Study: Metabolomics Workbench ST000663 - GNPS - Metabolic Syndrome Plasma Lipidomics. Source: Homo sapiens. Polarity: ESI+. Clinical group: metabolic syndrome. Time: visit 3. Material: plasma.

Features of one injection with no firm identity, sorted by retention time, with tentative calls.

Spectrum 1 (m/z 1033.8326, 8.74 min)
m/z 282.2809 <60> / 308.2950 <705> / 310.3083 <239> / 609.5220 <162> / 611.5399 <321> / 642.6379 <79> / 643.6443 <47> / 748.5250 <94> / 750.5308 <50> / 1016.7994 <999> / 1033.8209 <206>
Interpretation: Ion formula probably C61H114N2O8P+. (p = 0.65).
Assigned peaks: m/z 282.2809 C18H36NO+; m/z 308.2950 C20H38NO+; m/z 310.3083 C20H40NO+; m/z 642.6379 C40H84NO4+; m/z 748.5250 C43H75NO7P+; m/z 1016.7994 C61H111NO8P+ loss of NH3; m/z 1033.8209 C61H114N2O8P+ (precursor)
Possible structures for C61H110NO8P [M+NH4]+ (probability): CCC=CCC=CCC=CCC=CCC=CCCCCCCCCCCCCCCCCCCCCCC(=O)OCC(O)COP(=O)(O)OCCNC(=O)CCCCCCCCCC=CCCCCCC (0.14); CCCCC=CCCCCCCCCCCCCOCC(COP(=O)(O)OCCNC(=O)CCCCCCCCCC=CCCCCCC)OC(=O)CCCC=CCC=CCC=CCC=CCCCCC (0.12); something else (0.74)

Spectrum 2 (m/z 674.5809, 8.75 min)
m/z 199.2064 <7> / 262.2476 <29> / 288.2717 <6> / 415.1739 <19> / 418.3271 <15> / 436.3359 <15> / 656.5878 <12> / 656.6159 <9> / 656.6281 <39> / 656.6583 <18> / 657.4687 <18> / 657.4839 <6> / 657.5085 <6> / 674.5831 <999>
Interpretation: Ion formula probably C41H81KNO3+. This ion alone may not settle the call.

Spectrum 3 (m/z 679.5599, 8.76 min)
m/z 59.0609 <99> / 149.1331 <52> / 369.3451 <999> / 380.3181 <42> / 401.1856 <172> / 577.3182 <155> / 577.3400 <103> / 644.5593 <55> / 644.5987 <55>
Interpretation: Ion formula probably C45H75O4+. A better scan would help confirm this.

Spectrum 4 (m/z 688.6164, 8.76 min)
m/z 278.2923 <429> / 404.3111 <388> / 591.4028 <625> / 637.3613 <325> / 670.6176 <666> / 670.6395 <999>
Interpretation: Ion formula probably C44H82NO4+. A better scan would help confirm this.

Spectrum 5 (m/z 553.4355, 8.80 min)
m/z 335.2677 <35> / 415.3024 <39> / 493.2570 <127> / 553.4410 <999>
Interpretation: Ion formula probably C40H57O+. A better scan would help confirm this.

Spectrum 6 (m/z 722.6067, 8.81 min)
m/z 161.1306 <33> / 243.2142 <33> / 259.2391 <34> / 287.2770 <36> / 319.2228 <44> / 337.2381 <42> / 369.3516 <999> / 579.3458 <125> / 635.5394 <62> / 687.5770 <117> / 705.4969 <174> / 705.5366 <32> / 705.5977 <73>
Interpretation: Ion formula probably C47H80NO4+. This ion alone may not settle the call. (p = 0.56).
Assigned peaks: m/z 337.2381 C20H33O4+; m/z 369.3516 C27H45+; m/z 635.5394 C43H71O3+ loss of C4H9NO

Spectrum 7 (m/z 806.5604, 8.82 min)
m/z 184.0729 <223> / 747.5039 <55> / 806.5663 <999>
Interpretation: Likely formula C46H80NO8P ([M+H]+, ion C46H81NO8P+). A better scan would help confirm this. (p = 0.72).
Assigned peaks: m/z 184.0729 C5H15NO4P+; m/z 806.5663 C46H81NO8P+ (precursor)

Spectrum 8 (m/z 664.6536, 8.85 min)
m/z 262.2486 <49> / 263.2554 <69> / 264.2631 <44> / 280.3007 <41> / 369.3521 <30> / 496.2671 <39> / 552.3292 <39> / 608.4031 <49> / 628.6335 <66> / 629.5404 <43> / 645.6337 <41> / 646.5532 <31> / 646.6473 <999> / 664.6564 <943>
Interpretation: Likely formula C43H85NO3 ([M+H]+, ion C43H86NO3+). A better scan would help confirm this. (p = 0.74).
Assigned peaks: m/z 280.3007 C19H38N+; m/z 646.6473 C43H84NO2+ loss of H2O; m/z 664.6564 C43H86NO3+ (precursor)
